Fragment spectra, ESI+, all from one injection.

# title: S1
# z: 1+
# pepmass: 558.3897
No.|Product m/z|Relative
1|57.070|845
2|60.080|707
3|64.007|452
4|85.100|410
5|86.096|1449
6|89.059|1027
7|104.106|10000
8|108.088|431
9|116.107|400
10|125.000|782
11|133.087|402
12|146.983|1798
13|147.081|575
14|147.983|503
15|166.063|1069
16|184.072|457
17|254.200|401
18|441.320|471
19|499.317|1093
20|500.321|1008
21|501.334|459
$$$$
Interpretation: Likely the lipid LPC O-20:1 (C28H58NO6P, [M+Na]+). (p = 0.80). Eluted at 5.8 min.
Peak assignments: 499.317: C25H49NaO6P+ loss of C3H9N; 116.107: C6H14NO+; 104.106: C5H14NO+; 86.096: C5H12N+; 85.100: C6H13+; 60.080: C3H10N+; 57.070: C4H9+

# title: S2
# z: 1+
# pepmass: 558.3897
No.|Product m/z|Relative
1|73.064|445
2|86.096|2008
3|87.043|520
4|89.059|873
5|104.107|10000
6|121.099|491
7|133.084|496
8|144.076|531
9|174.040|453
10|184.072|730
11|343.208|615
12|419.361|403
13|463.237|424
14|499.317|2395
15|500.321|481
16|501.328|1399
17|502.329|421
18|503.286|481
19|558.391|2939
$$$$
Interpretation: Likely the lipid LPC O-20:1 (C28H58NO6P, [M+Na]+). (p = 0.72). Eluted at 5.8 min.
Peak assignments: 558.391: precursor; 501.328: C25H51NaO6P+ loss of C3H7N; 499.317: C25H49NaO6P+ loss of C3H9N; 104.107: C5H14NO+; 87.043: C4H7O2+; 86.096: C5H12N+; 73.064: C4H9O+

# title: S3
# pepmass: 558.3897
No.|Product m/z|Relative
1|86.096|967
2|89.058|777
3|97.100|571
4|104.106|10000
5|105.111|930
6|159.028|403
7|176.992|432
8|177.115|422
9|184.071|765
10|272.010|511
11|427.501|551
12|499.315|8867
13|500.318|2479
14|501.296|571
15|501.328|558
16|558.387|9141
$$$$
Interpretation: Likely the lipid LPC O-20:1 (C28H58NO6P, [M+Na]+). This scan alone may not settle the call. (p = 0.75). Eluted at 5.7 min.
Peak assignments: 558.387: precursor; 501.328: C25H51NaO6P+ loss of C3H7N; 499.315: C25H49NaO6P+ loss of C3H9N; 176.992: C3H7NaO5P+; 104.106: C5H14NO+; 97.100: C7H13+; 86.096: C5H12N+

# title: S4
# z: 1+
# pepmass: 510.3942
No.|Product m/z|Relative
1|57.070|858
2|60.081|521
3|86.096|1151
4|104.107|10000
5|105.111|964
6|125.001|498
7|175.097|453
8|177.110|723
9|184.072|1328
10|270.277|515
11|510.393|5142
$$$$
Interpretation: Likely formula C26H56NO6P ([M+H]+, ion C26H57NO6P+). Likely class: Glycerophospholipids. (p = 0.91). Eluted at 5.9 min.
Peak assignments: 510.393: precursor; 270.277: C17H36NO+; 104.107: C5H14NO+; 86.096: C5H12N+; 60.081: C3H10N+; 57.070: C4H9+

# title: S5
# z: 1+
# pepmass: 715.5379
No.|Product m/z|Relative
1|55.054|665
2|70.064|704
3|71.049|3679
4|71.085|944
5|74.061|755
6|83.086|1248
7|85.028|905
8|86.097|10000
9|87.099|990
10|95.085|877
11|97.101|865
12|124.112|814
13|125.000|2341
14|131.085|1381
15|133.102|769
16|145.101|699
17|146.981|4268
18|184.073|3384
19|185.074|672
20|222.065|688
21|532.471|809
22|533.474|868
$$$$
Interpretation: Best ion formula, uncertain: C39H76N2O7P+. Eluted at 6.0 min.
Peak assignments: 532.471: C34H62NO3+; 145.101: C11H13+; 131.085: C10H11+; 125.000: C2H6O4P+; 124.112: C8H14N+; 97.101: C7H13+; 95.085: C7H11+; 86.097: C5H12N+; 85.028: C4H5O2+; 83.086: C6H11+; 71.085: C5H11+; 71.049: C4H7O+; 70.064: C4H8N+; 55.054: C4H7+

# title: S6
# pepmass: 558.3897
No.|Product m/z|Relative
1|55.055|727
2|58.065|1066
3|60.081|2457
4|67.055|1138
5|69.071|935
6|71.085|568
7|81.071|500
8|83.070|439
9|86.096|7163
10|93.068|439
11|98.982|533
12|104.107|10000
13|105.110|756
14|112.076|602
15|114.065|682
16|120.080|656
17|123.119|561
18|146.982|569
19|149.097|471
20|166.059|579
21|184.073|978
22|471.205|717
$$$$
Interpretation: Likely formula C28H58NO6P ([M+Na]+, ion C28H58NNaO6P+). Likely class: Glycerophospholipids. (p = 0.83). Eluted at 5.7 min.
Peak assignments: 146.982: C2H5NaO4P+; 120.080: C8H10N+; 112.076: C6H10NO+; 104.107: C5H14NO+; 86.096: C5H12N+; 71.085: C5H11+; 60.081: C3H10N+; 58.065: C3H8N+; 55.055: C4H7+

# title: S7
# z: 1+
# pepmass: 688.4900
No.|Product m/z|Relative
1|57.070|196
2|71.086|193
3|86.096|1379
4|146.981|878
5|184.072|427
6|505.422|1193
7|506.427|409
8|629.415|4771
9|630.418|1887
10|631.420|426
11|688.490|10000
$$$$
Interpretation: Likely formula C37H70NO8P ([M+H]+, ion C37H71NO8P+). This scan alone may not settle the call. (p = 0.73). Eluted at 5.9 min.
Peak assignments: 688.490: precursor; 629.415: C34H62O8P+ loss of C3H9N; 505.422: C32H57O4+; 86.096: C5H12N+; 71.086: C5H11+; 57.070: C4H9+

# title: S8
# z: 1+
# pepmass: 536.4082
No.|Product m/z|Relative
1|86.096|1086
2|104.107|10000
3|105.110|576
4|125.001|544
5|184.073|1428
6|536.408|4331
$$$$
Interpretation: Likely the lipid LPC O-20:1 (C28H58NO6P, [M+H]+). (p = 0.85). Eluted at 5.7 min.
Peak assignments: 536.408: precursor; 104.107: C5H14NO+; 86.096: C5H12N+

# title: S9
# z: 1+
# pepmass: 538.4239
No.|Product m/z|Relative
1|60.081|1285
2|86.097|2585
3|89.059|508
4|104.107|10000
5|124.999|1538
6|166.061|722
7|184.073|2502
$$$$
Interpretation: Likely formula C28H60NO6P ([M+H]+, ion C28H61NO6P+). Likely class: Glycerophospholipids. (p = 0.86). Eluted at 5.9 min.
Peak assignments: 166.061: C5H13NO3P+; 124.999: C2H6O4P+; 104.107: C5H14NO+; 86.097: C5H12N+; 60.081: C3H10N+

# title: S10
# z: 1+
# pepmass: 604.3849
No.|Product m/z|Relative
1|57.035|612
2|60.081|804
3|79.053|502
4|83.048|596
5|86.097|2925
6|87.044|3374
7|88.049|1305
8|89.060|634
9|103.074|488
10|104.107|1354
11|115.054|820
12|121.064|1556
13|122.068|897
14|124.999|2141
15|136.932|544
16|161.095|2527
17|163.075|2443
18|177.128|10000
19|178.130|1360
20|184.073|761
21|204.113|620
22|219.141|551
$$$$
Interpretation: Best ion formula, uncertain: C34H54NO8+. Likely class: Benzene and substituted derivatives. (p = 0.63). Eluted at 5.5 min.
Peak assignments: 177.128: C12H17O+; 163.075: C10H11O2+; 161.095: C11H13O+; 121.064: C8H9O+; 115.054: C9H7+; 103.074: C5H11O2+; 87.044: C4H7O2+; 83.048: C5H7O+; 79.053: C6H7+

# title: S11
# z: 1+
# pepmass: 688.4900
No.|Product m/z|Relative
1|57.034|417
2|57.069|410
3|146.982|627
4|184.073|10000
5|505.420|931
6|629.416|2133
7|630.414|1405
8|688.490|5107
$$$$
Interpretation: Likely formula C37H70NO8P ([M+H]+, ion C37H71NO8P+). Likely class: Glycerophospholipids. (p = 0.82). Eluted at 6.1 min.
Peak assignments: 688.490: precursor; 630.414: C33H61NO8P+ loss of C4H10; 629.416: C34H62O8P+ loss of C3H9N; 57.069: C4H9+; 57.034: C3H5O+

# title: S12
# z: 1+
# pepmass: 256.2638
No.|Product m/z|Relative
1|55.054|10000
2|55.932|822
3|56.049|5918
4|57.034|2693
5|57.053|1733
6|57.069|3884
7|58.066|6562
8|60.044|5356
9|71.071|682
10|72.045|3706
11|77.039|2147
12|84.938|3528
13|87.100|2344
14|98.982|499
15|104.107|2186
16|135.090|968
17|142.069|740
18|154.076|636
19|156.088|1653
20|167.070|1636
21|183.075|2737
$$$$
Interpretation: Best ion formula, uncertain: C16H34NO+. (p = 0.86). Eluted at 5.9 min.
Peak assignments: 104.107: C5H14NO+; 72.045: C3H6NO+; 60.044: C2H6NO+; 58.066: C3H8N+; 57.069: C4H9+; 57.034: C3H5O+; 56.049: C3H6N+; 55.054: C4H7+

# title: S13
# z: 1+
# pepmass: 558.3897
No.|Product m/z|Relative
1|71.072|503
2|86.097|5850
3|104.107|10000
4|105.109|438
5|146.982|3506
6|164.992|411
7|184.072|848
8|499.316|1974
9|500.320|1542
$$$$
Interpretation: Likely formula C28H58NO6P ([M+Na]+, ion C28H58NNaO6P+). Likely class: Glycerophospholipids. (p = 0.83). Eluted at 5.5 min.
Peak assignments: 499.316: C25H49NaO6P+ loss of C3H9N; 164.992: C2H7NaO5P+; 146.982: C2H5NaO4P+; 104.107: C5H14NO+; 86.097: C5H12N+

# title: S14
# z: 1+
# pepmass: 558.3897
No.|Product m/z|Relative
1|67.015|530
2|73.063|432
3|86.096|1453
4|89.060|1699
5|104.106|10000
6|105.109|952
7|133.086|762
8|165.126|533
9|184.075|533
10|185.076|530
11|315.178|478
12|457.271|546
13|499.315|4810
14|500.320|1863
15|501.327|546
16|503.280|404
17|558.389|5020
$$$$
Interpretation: Likely formula C28H58NO6P ([M+Na]+, ion C28H58NNaO6P+). Likely class: Glycerophospholipids. (p = 0.90). Eluted at 5.7 min.
Peak assignments: 558.389: precursor; 501.327: C25H51NaO6P+ loss of C3H7N; 499.315: C25H49NaO6P+ loss of C3H9N; 104.106: C5H14NO+; 86.096: C5H12N+; 67.015: C2H4NaO+

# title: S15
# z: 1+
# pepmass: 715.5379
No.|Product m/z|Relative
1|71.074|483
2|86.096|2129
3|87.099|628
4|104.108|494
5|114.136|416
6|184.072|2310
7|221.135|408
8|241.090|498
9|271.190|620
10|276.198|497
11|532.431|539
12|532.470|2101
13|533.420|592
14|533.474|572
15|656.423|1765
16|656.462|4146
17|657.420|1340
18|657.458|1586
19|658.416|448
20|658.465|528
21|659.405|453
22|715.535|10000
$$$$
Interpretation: Mass differences fit C3H9N to 656.462. Small ions: 86.096 C5H12N+. Eluted at 6.0 min.

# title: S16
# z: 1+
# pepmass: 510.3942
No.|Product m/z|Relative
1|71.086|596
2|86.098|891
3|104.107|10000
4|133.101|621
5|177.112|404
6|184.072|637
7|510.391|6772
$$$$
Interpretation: Likely formula C26H56NO6P ([M+H]+, ion C26H57NO6P+). Likely class: Glycerophospholipids. (p = 0.92). Eluted at 5.7 min.
Peak assignments: 510.391: precursor; 133.101: C10H13+; 104.107: C5H14NO+; 71.086: C5H11+

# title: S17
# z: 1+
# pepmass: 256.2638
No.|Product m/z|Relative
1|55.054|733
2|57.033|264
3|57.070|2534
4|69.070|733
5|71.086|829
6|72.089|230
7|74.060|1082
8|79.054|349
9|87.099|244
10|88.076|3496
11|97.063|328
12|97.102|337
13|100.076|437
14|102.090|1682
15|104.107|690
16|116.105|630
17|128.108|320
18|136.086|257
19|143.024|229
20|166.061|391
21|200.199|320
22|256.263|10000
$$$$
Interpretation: [M+H]+ of C16H33NO; probably Palmitamide, CCCCCCCCCCCCCCCC(N)=O or a near isomer. Likely class: Fatty Acyls. (p = 0.83). Eluted at 5.9 min.
Chance of each structure for C16H33NO [M+H]+: Palmitamide, CCCCCCCCCCCCCCCC(N)=O, p=83%; not listed, p=17%
Peak assignments: 256.263: precursor; 200.199: C12H26NO+ loss of C4H8; 104.107: C5H14NO+; 102.090: C5H12NO+; 97.102: C7H13+; 88.076: C4H10NO+; 79.054: C6H7+; 74.060: C3H8NO+; 71.086: C5H11+; 69.070: C5H9+; 57.070: C4H9+; 57.033: C3H5O+; 55.054: C4H7+

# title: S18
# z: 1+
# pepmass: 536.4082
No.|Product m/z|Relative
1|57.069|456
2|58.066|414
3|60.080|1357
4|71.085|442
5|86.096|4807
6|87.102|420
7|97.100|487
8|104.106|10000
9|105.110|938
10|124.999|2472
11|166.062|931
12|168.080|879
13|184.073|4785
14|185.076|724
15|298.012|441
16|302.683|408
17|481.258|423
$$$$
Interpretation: Likely formula C28H58NO6P ([M+H]+, ion C28H59NO6P+). Likely class: Glycerophospholipids. (p = 0.88). Eluted at 5.8 min.
Chance of each structure for C28H58NO6P [M+H]+: CCCCCCCCCCCCCCCCCCOCC(CP(=O)([O-])OCC[N+](C)(C)C)OC(C)=O, p=6%; CCCCCCCCCCCCC=CCCCCCOCC(COP(=O)([O-])OCC[N+](C)(C)C)OC, p=5%; not listed, p=89%
Peak assignments: 168.080: C12H10N+; 166.062: C5H13NO3P+; 124.999: C2H6O4P+; 104.106: C5H14NO+; 97.100: C7H13+; 86.096: C5H12N+; 71.085: C5H11+; 60.080: C3H10N+; 57.069: C4H9+

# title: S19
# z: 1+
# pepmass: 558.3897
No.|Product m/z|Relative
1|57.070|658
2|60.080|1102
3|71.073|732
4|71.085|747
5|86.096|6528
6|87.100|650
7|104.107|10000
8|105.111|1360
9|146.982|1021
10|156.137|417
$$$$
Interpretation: Likely formula C28H58NO6P ([M+Na]+, ion C28H58NNaO6P+). Likely class: Glycerophospholipids. (p = 0.84). Eluted at 5.6 min.
Peak assignments: 146.982: C2H5NaO4P+; 104.107: C5H14NO+; 86.096: C5H12N+; 71.085: C5H11+; 60.080: C3H10N+; 57.070: C4H9+

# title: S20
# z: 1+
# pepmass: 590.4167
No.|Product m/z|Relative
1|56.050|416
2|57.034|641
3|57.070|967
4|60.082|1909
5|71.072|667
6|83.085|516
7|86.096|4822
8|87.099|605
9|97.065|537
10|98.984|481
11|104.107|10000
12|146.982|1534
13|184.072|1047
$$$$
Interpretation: Likely formula C29H62NO7P ([M+Na]+, ion C29H62NNaO7P+). Likely class: Glycerophospholipids. This scan alone may not settle the call. (p = 0.81). Eluted at 5.5 min.
Chance of each structure: CCCCCCCCCCCCCCCCCCC(COCC(O)COP(=O)([O-])OCC[N+](C)(C)C)OC as [M+Na]+ (in silico), p=7%; CCCCCCCCCCCCCCCCCCOCC(OC)C(COP(=O)(O)OCC[N+](C)(C)C)OC as [M+Na]+, p=6%; not listed, p=87%
Peak assignments: 146.982: C2H5NaO4P+; 104.107: C5H14NO+; 97.065: C6H9O+; 86.096: C5H12N+; 83.085: C6H11+; 60.082: C3H10N+; 57.070: C4H9+; 57.034: C3H5O+; 56.050: C3H6N+

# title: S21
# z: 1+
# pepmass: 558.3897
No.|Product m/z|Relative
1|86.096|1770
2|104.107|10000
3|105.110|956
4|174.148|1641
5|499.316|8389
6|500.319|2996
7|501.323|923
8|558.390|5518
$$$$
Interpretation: Likely formula C28H58NO6P ([M+Na]+, ion C28H58NNaO6P+). Likely class: Glycerophospholipids. (p = 0.95). Eluted at 5.5 min.
Peak assignments: 558.390: precursor; 499.316: C25H49NaO6P+ loss of C3H9N; 174.148: C9H20NO2+; 104.107: C5H14NO+; 86.096: C5H12N+

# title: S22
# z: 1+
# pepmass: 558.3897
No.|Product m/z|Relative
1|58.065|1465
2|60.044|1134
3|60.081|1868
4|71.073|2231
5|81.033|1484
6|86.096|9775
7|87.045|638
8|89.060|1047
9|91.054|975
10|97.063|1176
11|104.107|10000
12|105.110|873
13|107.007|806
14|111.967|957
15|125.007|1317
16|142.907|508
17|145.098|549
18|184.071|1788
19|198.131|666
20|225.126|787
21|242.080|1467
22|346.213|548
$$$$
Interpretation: Likely formula C28H58NO6P ([M+Na]+, ion C28H58NNaO6P+). Likely class: Glycerophospholipids. (p = 0.82). Eluted at 5.8 min.
Peak assignments: 346.213: C17H33NO4P+; 225.126: C16H17O+; 104.107: C5H14NO+; 97.063: C4H10NaO+; 91.054: C7H7+; 87.045: C4H7O2+; 86.096: C5H12N+; 81.033: C5H5O+; 60.081: C3H10N+; 60.044: C2H6NO+; 58.065: C3H8N+

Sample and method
Species: Tunicata
MS platform: 6545 Q-TOF LC/MS
Preparation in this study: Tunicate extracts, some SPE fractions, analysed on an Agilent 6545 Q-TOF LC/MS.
Method: Agilent 6545 Q-TOF LC/MS
Material: tunicate
Data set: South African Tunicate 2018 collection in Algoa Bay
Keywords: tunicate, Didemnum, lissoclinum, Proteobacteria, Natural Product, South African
